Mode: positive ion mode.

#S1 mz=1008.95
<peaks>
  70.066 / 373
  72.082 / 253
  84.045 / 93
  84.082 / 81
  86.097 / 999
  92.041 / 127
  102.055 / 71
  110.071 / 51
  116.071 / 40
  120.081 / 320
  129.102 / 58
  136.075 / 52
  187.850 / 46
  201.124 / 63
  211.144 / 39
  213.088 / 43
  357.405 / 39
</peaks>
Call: Small ions: 129.102 C6H13N2O+, 110.071 C5H8N3+, 102.055 C4H8NO2+, 86.097 C5H12N+, 84.082 C5H10N+, 84.045 C4H6NO+, 72.082 C4H10N+, 70.066 C4H8N+. Commonly read as 86.097 (leucine or isoleucine immonium), 70.066 (proline immonium), though other structures fit. Eluted at 606 s.

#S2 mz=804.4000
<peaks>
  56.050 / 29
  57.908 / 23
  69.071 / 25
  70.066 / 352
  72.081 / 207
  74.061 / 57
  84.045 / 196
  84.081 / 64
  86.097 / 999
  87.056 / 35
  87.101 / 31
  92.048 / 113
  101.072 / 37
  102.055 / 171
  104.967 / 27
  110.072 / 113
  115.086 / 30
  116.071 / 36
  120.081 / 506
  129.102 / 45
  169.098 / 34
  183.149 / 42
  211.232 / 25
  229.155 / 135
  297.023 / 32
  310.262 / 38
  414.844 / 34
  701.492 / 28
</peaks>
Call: Small ions: 110.072 C5H8N3+, 102.055 C4H8NO2+, 86.097 C5H12N+, 84.081 C5H10N+, 84.045 C4H6NO+, 74.061 C3H8NO+, 72.081 C4H10N+, 70.066 C4H8N+. Commonly read as 86.097 (leucine or isoleucine immonium), 84.045 (glutamate or glutamine fragment), 70.066 (proline immonium), though other structures fit. Eluted at 601 s.

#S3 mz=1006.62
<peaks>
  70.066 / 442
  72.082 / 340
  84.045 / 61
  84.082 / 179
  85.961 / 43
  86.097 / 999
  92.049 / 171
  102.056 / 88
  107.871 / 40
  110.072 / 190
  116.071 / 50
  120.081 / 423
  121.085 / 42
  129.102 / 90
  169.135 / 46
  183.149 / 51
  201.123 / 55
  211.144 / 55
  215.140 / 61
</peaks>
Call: Small ions: 116.071 C5H10NO2+, 102.056 C4H8NO2+, 86.097 C5H12N+, 84.082 C5H10N+, 84.045 C4H6NO+, 72.082 C4H10N+, 70.066 C4H8N+. Commonly read as 86.097 (leucine or isoleucine immonium), 84.082 (lysine or pipecolate immonium), 70.066 (proline immonium), though other structures fit. Eluted at 605 s.

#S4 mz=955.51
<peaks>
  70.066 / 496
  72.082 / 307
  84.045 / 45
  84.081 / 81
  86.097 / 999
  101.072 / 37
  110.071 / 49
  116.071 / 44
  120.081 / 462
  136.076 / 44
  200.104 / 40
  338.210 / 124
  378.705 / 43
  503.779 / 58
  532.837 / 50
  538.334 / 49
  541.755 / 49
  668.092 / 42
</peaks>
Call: Small ions: 86.097 C5H12N+, 84.081 C5H10N+, 72.082 C4H10N+, 70.066 C4H8N+. Commonly read as 86.097 (leucine or isoleucine immonium), 70.066 (proline immonium), though other structures fit. Eluted at 600 s.

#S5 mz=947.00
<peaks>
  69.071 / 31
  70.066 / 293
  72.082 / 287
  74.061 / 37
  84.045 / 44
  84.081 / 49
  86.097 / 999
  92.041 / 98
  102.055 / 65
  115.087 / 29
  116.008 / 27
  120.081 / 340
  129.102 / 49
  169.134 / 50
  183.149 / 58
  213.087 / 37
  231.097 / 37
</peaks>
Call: Small ions: 102.055 C4H8NO2+, 86.097 C5H12N+, 72.082 C4H10N+, 70.066 C4H8N+. Commonly read as 86.097 (leucine or isoleucine immonium), 70.066 (proline immonium), though other structures fit. Eluted at 602 s.

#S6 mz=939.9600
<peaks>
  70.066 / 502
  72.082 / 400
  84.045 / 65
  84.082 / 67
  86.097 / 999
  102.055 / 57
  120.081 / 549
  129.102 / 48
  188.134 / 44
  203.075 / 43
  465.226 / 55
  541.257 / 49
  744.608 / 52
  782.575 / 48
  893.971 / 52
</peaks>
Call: Small ions: 102.055 C4H8NO2+, 86.097 C5H12N+, 84.082 C5H10N+, 84.045 C4H6NO+, 72.082 C4H10N+, 70.066 C4H8N+. Commonly read as 86.097 (leucine or isoleucine immonium), 70.066 (proline immonium), though other structures fit. Eluted at 604 s.

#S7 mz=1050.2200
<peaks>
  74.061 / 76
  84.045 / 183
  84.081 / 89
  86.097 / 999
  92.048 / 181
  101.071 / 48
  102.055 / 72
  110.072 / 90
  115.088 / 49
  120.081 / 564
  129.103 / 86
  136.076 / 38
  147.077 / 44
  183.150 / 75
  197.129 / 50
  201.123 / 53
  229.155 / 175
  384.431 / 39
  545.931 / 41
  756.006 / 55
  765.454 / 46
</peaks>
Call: Small ions: 129.103 C6H13N2O+, 102.055 C4H8NO2+, 86.097 C5H12N+, 84.081 C5H10N+, 84.045 C4H6NO+, 74.061 C3H8NO+. Commonly read as 86.097 (leucine or isoleucine immonium), 84.045 (glutamate or glutamine fragment), though other structures fit. Eluted at 605 s.

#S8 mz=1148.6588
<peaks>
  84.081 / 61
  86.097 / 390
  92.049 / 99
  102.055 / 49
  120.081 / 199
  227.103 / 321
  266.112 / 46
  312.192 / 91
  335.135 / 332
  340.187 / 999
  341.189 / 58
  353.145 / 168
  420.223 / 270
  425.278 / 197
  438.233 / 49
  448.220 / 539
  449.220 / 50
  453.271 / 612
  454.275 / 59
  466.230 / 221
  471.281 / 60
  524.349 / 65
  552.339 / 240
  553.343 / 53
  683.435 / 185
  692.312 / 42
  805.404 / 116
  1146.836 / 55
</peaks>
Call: Small ions: 86.097 C5H12N+, 84.081 C5H10N+. Commonly read as 86.097 (leucine or isoleucine immonium), though other structures fit. Eluted at 602 s.

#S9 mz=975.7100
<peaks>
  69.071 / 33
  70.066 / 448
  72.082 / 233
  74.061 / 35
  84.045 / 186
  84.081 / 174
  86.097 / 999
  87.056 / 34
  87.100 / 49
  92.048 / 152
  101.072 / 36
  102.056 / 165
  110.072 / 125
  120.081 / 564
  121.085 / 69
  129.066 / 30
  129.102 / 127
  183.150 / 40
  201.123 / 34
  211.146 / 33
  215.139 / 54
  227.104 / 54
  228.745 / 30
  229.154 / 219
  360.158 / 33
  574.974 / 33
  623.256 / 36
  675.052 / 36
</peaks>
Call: Small ions: 129.102 C6H13N2O+, 110.072 C5H8N3+, 102.056 C4H8NO2+, 86.097 C5H12N+, 84.081 C5H10N+, 84.045 C4H6NO+, 72.082 C4H10N+, 70.066 C4H8N+. Commonly read as 86.097 (leucine or isoleucine immonium), 84.081 (lysine or pipecolate immonium), 84.045 (glutamate or glutamine fragment), though other structures fit. Eluted at 599 s.

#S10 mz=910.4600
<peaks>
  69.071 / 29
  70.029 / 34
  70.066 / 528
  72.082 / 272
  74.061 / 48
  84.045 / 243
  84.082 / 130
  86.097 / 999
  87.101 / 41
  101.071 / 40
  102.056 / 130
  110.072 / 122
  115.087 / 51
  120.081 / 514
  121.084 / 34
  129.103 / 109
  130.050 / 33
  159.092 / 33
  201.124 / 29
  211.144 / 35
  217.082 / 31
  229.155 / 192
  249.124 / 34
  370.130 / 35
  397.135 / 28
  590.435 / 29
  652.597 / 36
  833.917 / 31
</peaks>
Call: Small ions: 129.103 C6H13N2O+, 115.087 C5H11N2O+, 110.072 C5H8N3+, 102.056 C4H8NO2+, 86.097 C5H12N+, 84.082 C5H10N+, 84.045 C4H6NO+, 72.082 C4H10N+, 70.066 C4H8N+. Commonly read as 86.097 (leucine or isoleucine immonium), 84.045 (glutamate or glutamine fragment), 70.066 (proline immonium), though other structures fit. Eluted at 606 s.

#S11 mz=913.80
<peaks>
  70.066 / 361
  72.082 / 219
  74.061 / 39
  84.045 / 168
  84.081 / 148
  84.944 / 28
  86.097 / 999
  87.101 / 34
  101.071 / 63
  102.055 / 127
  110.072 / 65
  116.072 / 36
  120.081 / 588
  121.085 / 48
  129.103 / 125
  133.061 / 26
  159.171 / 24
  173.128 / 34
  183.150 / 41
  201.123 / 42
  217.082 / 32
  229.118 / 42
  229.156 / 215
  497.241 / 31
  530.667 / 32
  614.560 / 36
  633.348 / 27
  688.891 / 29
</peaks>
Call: Small ions: 129.103 C6H13N2O+, 102.055 C4H8NO2+, 101.071 C4H9N2O+, 86.097 C5H12N+, 84.081 C5H10N+, 84.045 C4H6NO+, 72.082 C4H10N+, 70.066 C4H8N+. Commonly read as 86.097 (leucine or isoleucine immonium), 84.045 (glutamate or glutamine fragment), 70.066 (proline immonium), though other structures fit. Eluted at 603 s.

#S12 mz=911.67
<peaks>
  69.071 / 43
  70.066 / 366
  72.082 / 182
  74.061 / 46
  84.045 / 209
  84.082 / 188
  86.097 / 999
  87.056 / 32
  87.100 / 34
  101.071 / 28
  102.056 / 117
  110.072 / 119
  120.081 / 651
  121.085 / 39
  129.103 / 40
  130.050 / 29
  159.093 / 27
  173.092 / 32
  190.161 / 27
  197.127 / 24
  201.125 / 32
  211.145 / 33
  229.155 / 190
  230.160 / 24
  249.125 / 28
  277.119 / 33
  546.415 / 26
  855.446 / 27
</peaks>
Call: Small ions: 110.072 C5H8N3+, 102.056 C4H8NO2+, 86.097 C5H12N+, 84.082 C5H10N+, 84.045 C4H6NO+, 72.082 C4H10N+, 70.066 C4H8N+. Commonly read as 86.097 (leucine or isoleucine immonium), 84.082 (lysine or pipecolate immonium), 84.045 (glutamate or glutamine fragment), though other structures fit. Eluted at 602 s.

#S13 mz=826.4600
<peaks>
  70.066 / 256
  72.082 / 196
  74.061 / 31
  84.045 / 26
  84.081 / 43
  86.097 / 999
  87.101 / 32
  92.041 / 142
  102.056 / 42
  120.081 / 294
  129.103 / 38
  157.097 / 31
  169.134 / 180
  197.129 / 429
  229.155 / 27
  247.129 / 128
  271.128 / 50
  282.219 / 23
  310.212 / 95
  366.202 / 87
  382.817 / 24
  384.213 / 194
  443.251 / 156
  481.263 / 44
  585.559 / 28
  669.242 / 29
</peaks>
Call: Small ions: 169.134 C9H17N2O+, 86.097 C5H12N+, 72.082 C4H10N+, 70.066 C4H8N+. Commonly read as 86.097 (leucine or isoleucine immonium), 70.066 (proline immonium), though other structures fit. Eluted at 600 s.

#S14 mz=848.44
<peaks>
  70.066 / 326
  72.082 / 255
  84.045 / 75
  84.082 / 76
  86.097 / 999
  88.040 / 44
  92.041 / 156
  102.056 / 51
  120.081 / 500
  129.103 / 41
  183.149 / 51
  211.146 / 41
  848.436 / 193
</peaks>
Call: Small ions: 102.056 C4H8NO2+, 86.097 C5H12N+, 84.082 C5H10N+, 84.045 C4H6NO+, 72.082 C4H10N+, 70.066 C4H8N+. Commonly read as 86.097 (leucine or isoleucine immonium), 70.066 (proline immonium), though other structures fit. Eluted at 603 s.

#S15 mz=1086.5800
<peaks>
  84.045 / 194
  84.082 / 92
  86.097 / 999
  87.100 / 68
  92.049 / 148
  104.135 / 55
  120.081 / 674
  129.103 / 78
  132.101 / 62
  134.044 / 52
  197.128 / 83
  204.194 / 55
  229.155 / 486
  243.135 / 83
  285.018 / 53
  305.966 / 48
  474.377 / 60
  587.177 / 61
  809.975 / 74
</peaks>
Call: Small ions: 129.103 C6H13N2O+, 86.097 C5H12N+, 84.082 C5H10N+. Commonly read as 86.097 (leucine or isoleucine immonium), though other structures fit. Eluted at 603 s.

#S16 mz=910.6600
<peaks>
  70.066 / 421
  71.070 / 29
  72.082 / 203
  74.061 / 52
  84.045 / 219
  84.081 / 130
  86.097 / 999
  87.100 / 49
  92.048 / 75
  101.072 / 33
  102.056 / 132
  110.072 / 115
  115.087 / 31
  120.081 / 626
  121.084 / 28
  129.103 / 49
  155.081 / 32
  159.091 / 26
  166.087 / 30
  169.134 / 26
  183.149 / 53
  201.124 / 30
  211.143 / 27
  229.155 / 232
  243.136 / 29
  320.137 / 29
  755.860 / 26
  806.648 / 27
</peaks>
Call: Small ions: 102.056 C4H8NO2+, 86.097 C5H12N+, 84.081 C5H10N+, 84.045 C4H6NO+, 74.061 C3H8NO+, 72.082 C4H10N+, 70.066 C4H8N+. Commonly read as 86.097 (leucine or isoleucine immonium), 84.045 (glutamate or glutamine fragment), 70.066 (proline immonium), though other structures fit. Eluted at 599 s.

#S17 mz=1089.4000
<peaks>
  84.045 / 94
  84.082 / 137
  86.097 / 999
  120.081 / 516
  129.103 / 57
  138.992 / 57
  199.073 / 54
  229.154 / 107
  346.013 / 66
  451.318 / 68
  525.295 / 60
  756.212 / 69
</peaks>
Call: Small ions: 129.103 C6H13N2O+, 86.097 C5H12N+, 84.082 C5H10N+, 84.045 C4H6NO+. Commonly read as 86.097 (leucine or isoleucine immonium), though other structures fit. Eluted at 601 s.

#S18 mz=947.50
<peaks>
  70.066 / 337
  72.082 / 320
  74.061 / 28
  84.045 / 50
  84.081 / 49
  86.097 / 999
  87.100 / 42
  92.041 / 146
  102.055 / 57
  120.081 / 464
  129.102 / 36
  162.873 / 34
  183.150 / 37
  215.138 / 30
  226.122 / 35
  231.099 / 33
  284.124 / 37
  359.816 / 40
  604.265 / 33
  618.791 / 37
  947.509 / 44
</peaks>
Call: Small ions: 102.055 C4H8NO2+, 86.097 C5H12N+, 84.045 C4H6NO+, 72.082 C4H10N+, 70.066 C4H8N+. Commonly read as 86.097 (leucine or isoleucine immonium), 70.066 (proline immonium), though other structures fit. Eluted at 600 s.

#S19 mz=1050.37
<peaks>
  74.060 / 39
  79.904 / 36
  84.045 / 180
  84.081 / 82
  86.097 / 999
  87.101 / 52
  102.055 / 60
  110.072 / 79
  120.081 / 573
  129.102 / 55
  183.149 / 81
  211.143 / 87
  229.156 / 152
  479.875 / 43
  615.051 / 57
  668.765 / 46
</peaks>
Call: Small ions: 102.055 C4H8NO2+, 86.097 C5H12N+, 84.081 C5H10N+, 84.045 C4H6NO+. Commonly read as 86.097 (leucine or isoleucine immonium), 84.045 (glutamate or glutamine fragment), though other structures fit. Eluted at 605 s.

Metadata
Source: Nostoc punctiforme
Acquired on: Q Exactive
Preparation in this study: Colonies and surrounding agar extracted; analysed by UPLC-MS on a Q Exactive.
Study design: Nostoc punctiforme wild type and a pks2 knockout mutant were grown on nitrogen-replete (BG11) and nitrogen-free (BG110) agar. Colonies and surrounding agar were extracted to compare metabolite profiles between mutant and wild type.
Genotype: wild type
Strain: ATCC 29133 (PCC 73102)
Title: Nostoc punctiforme ATCC 29133
